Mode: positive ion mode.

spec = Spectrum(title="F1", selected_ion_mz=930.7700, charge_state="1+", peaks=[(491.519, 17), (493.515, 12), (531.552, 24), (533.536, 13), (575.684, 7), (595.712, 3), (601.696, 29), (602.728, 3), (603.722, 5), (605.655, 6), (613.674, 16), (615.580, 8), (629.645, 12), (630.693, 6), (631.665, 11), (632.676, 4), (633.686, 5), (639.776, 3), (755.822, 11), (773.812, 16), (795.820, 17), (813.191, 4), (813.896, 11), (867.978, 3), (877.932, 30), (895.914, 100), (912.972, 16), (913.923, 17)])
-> Ion formula probably C57H104NO8+. This ion alone may not settle the call. Much of the strong signal is not assigned to this ion. RT = 63.9 min

spec = Spectrum(title="F2", selected_ion_mz=948.7871, charge_state="1+", peaks=[(93.070, 11, "C7H9+"), (95.086, 38, "C7H11+"), (97.101, 23, "C7H13+"), (107.086, 17, "C8H11+"), (109.101, 32, "C8H13+"), (121.101, 28, "C9H13+"), (123.117, 11, "C9H15+"), (125.096, 14, "C8H13O+"), (135.117, 26, "C10H15+"), (139.112, 13, "C9H15O+"), (147.117, 11, "C11H15+"), (149.133, 13, "C11H17+"), (151.112, 11, "C10H15O+"), (193.122, 11, "C12H17O2+"), (227.128, 13, "C12H19O4+"), (247.242, 14, "C18H31+"), (265.252, 39, "C18H33O+"), (275.200, 12, "C18H27O2+"), (277.215, 29, "C18H29O2+"), (293.211, 18, "C18H29O3+"), (339.289, 38, "C21H39O3+"), (417.337, 22, "C27H45O3+"), (435.345, 15, "C27H47O4+"), (491.373, 76, "C30H51O5+"), (603.534, 100, "C39H71O4+"), (615.498, 57, "C39H67O5+"), (631.493, 10, "C39H67O6+"), (773.628, 53, "C48H85O7+")])
-> Ion formula probably C57H106NO9+. RT = 64.0 min

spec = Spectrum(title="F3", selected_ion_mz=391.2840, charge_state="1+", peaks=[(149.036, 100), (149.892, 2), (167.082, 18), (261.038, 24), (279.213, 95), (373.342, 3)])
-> Ion C24H39O4+, likely [M+H]+ of C24H38O4; structure open. Much of the strong signal is not assigned to this ion. RT = 64.1 min

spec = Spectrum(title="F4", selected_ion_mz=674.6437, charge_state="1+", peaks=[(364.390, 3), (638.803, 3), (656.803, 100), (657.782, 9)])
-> Ion formula probably C44H84NO3+. This ion alone may not settle the call. Much of the strong signal is not assigned to this ion. RT = 64.1 min

spec = Spectrum(title="F5", selected_ion_mz=932.7886, charge_state="1+", peaks=[(95.086, 36, "C7H11+"), (97.101, 24, "C7H13+"), (99.080, 22, "C6H11O+"), (107.086, 16, "C8H11+"), (109.101, 31, "C8H13+"), (121.101, 22, "C9H13+"), (135.117, 26, "C10H15+"), (140.144, 16), (149.132, 16, "C11H17+"), (151.112, 25, "C10H15O+"), (161.132, 20, "C12H17+"), (163.111, 17, "C11H15O+"), (171.101, 19, "C9H15O3+"), (179.143, 23, "C12H19O+"), (184.073, 20), (247.242, 20, "C18H31+"), (265.252, 41, "C18H33O+"), (277.216, 53, "C18H29O2+"), (333.202, 17), (339.289, 29, "C21H39O3+"), (417.337, 28, "C27H45O3+"), (435.349, 21, "C27H47O4+"), (491.372, 92, "C30H51O5+"), (517.425, 44, "C33H57O4+"), (603.533, 100, "C39H71O4+"), (615.497, 90, "C39H67O5+"), (773.626, 36, "C48H85O7+"), (896.768, 25, "C57H102NO6+ (loss of 2 H2O)")])
-> Ion formula probably C57H106NO8+. Estimated probability 0.74. RT = 64.1 min

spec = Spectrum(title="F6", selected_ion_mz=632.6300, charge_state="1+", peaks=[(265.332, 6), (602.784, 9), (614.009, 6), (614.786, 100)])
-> Ion formula probably C42H82NO2+. A better scan would help confirm this. Much of the strong signal is not assigned to this ion. RT = 64.2 min

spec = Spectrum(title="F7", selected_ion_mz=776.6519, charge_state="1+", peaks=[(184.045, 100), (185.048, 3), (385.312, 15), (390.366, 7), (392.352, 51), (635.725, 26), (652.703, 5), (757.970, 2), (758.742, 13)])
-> Ion formula probably C44H91NO7P+. RT = 64.3 min

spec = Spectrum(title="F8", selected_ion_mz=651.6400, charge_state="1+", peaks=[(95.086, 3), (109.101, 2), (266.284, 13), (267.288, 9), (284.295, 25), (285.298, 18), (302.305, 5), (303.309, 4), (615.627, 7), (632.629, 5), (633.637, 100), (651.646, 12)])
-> Ranked ion formulas (unconfirmed): C46H83O+ 0.15. RT = 64.3 min

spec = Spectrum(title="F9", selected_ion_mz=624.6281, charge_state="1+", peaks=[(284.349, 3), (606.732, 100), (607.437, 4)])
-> Ion formula C40H82NO3+; adduct and structure open. A better scan would help confirm this. Much of the strong signal is not assigned to this ion. RT = 64.3 min

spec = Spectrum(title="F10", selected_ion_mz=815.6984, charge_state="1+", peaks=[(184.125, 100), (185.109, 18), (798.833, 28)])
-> Probably SM 42:1;O2, C47H96N2O6P, as [M]+. Estimated probability 0.79. RT = 64.4 min

spec = Spectrum(title="F11", selected_ion_mz=606.6181, charge_state="1+", peaks=[(95.086, 2, "C7H11+"), (97.102, 1, "C7H13+"), (109.102, 2, "C8H13+"), (111.117, 1, "C8H15+"), (123.117, 1, "C9H15+"), (265.273, 1), (266.285, 7, "C18H36N+"), (267.288, 1), (284.295, 11, "C18H38NO+"), (285.299, 2), (340.358, 17, "C22H46NO+"), (341.362, 3), (495.268, 1), (588.608, 4, "C40H78NO+ (loss of H2O)"), (589.611, 1), (606.618, 100, "precursor")])
-> A weak lead: Cer 40:0;O2, C40H81NO3, [M+H-H2O]+. Estimated probability 0.61. RT = 64.4 min

spec = Spectrum(title="F12", selected_ion_mz=668.6534, charge_state="1+", peaks=[(95.086, 3), (97.101, 2), (109.101, 3), (252.269, 5, "C17H34N+"), (264.269, 39, "C18H34N+"), (265.253, 14, "C18H33O+"), (282.279, 61, "C18H36NO+"), (300.290, 63, "C18H38NO2+"), (311.295, 4), (312.298, 2), (318.300, 27, "C18H40NO3+"), (368.389, 18, "C24H50NO+"), (632.634, 21, "C42H82NO2+ (loss of 2 H2O)"), (650.645, 100, "C42H84NO3+ (loss of H2O)"), (668.659, 3, "precursor")])
-> Probably Cer 42:0;O3, C42H85NO4, as [M+H]+. Estimated probability 0.72. RT = 64.5 min

spec = Spectrum(title="F13", selected_ion_mz=837.6837, charge_state="1+", peaks=[(146.982, 14, "C2H5NaO4P+"), (184.073, 7), (614.622, 2), (632.634, 2), (654.616, 100), (778.609, 43, "C44H86NNaO6P+ (loss of C3H9N)"), (837.682, 4, "precursor")])
-> Probably SM 42:1;O2, C47H95N2O6P, as [M+Na]+. Estimated probability 0.83. RT = 64.6 min

spec = Spectrum(title="F14", selected_ion_mz=650.6400, charge_state="1+", peaks=[(95.086, 3), (97.101, 3), (109.101, 3), (264.269, 15, "C18H34N+"), (265.253, 7, "C18H33O+"), (266.284, 17, "C18H36N+"), (282.279, 17, "C18H36NO+"), (284.295, 36, "C18H38NO+"), (300.290, 24, "C18H38NO2+"), (302.305, 9, "C18H40NO2+"), (349.346, 2), (366.373, 3), (368.389, 7, "C24H50NO+"), (614.623, 7, "C42H80NO+ (loss of 2 H2O)"), (632.634, 100, "C42H82NO2+ (loss of H2O)"), (650.644, 68, "precursor")])
-> Ion formula probably C42H84NO3+. A better scan would help confirm this. Estimated probability 0.74. RT = 64.6 min

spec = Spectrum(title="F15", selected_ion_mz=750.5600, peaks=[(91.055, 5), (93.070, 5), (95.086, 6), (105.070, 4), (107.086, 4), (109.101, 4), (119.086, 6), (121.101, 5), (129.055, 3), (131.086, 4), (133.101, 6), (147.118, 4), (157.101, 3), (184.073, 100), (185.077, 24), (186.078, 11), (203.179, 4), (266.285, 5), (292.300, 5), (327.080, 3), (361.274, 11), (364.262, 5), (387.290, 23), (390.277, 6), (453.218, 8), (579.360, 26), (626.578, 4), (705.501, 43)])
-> Losses from the precursor: C2H7N to 705.501. Low-mass fragments fit 133.101 C10H13+, 121.101 C9H13+, 119.086 C9H11+, 95.086 C7H11+, 93.070 C7H9+. RT = 64.6 min

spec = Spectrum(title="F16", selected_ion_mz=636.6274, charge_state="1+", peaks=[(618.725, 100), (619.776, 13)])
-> Ion formula probably C41H82NO3+. A better scan would help confirm this. Much of the strong signal is not assigned to this ion. RT = 64.7 min

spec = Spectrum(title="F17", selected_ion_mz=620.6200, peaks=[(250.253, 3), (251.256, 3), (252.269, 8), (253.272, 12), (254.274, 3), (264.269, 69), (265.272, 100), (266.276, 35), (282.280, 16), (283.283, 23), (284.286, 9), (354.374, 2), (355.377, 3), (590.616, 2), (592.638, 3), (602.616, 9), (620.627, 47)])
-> Ion formula probably C41H80NO2+. What was isolated is the M+2 isotope of that ion. RT = 64.7 min

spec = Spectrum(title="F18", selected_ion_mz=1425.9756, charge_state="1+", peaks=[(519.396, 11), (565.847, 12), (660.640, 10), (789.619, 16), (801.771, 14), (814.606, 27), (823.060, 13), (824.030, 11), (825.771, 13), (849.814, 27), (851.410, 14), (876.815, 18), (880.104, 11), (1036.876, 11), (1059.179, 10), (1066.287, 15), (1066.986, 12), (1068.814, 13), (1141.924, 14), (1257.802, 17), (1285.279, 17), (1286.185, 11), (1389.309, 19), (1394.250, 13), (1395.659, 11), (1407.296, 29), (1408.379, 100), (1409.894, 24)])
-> Ion formula probably C79H143O17P2+. This ion alone may not settle the call. Much of the strong signal is not assigned to this ion. RT = 64.8 min

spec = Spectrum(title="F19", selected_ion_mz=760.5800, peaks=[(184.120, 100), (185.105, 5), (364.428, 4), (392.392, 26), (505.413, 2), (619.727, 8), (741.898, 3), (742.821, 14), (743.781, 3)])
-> Ion formula probably C42H83NO8P+. A better scan would help confirm this. Much of the strong signal is not assigned to this ion. RT = 64.9 min

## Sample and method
Species: Mus musculus; MERS coronavirus
Mass spectrometer: LTQ Orbitrap Velos
Preparation in this study: MPLEx chloroform/methanol extraction of lung homogenate; lipid (organic) phase analysed by LC-MS/MS on an LTQ Orbitrap Velos, positive mode, HSS T3 column.
Study design: Lipidomics of lungs from hDPP4 transgenic mice infected with mouse-adapted icMERS-CoV at two doses, compared with mock-infected controls, sampled on days 2, 4 and 7. The study is part of a multi-omics compendium of host responses to viral infection.
Strain: C57BL/6J-hDPP4
Method: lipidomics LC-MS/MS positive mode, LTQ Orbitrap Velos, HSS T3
Material: lung
Time: day 2
Treatment: icMERS-CoV MA1 infection, 5x10^4 pfu
Dose: 5x10^4 pfu
Project: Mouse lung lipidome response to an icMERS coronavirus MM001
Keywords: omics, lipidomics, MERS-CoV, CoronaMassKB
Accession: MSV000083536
